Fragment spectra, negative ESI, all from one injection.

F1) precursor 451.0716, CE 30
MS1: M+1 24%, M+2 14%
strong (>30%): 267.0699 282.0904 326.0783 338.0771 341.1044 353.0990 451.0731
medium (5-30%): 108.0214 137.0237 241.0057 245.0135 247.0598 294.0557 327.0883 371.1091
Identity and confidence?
Tentative formulas, best first: C21H15N4O6S-, score 0.10. Elutes at 239 s.

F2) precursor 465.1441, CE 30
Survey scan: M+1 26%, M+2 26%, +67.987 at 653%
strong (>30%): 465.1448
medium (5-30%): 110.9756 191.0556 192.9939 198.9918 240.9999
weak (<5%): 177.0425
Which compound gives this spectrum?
Tentative formulas, best first: C21H26N2O8P-, score 0.23. Elutes at 216 s.

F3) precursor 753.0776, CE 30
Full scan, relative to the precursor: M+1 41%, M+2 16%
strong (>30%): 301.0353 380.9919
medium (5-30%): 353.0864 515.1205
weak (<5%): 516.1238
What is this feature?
Tentative formulas, best first: C30H25O23-, score 0.36. Elutes at 231 s.

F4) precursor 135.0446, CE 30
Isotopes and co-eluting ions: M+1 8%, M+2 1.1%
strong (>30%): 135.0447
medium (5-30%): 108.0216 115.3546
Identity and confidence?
The ion is C8H7O2-. May be an in-source fragment. Elutes at 196 s.
Peak assignments: m/z 135.0447 C8H7O2- (precursor); m/z 108.0216 C6H4O2-•

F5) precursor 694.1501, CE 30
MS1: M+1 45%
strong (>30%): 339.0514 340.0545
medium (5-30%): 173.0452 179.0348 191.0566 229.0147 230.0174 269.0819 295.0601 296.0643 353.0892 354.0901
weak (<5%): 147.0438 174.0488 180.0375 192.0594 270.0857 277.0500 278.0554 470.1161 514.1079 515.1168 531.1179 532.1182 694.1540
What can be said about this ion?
Likely formula C34H30O16 ([M-H]-, ion C34H29O16-). The selected precursor is its M+1 isotope peak. Elutes at 227 s.

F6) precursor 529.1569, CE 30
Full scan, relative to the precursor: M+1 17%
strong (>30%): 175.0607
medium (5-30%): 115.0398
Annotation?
Ion formula probably C23H29O14-. Elutes at 175 s.
Peak assignments: m/z 175.0607 C7H11O5-; m/z 115.0398 C5H7O3-

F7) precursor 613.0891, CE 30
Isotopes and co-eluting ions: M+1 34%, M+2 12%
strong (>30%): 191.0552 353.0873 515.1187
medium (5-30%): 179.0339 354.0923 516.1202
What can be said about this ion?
Tentative formulas, best first: C25H27O14P2-, score 0.46. Elutes at 229 s.

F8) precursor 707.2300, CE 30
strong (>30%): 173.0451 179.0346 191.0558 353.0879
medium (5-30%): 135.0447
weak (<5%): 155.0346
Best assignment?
Tentative formulas, best first: C26H43O22-, score 0.20; C32H39N2O16-, score 0.15. The spectrum may be mixed. Elutes at 205 s.

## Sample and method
Organism: Ipomoea batatas
Mass spectrometer: Shimadzu LCMS-9030
Preparation in this study: Leaves ground in liquid nitrogen, extracted with 80% ice-cold methanol, sonicated, centrifuged, filtered (0.22 µm). Reversed-phase C18 UHPLC, Shimadzu LCMS-9030 qTOF, negative mode.
Sample: material: leaves; extract: 80% methanol; method: reversed-phase C18, negative mode, Shimadzu LCMS-9030 qTOF; strain: Atacama; number: 1
Project: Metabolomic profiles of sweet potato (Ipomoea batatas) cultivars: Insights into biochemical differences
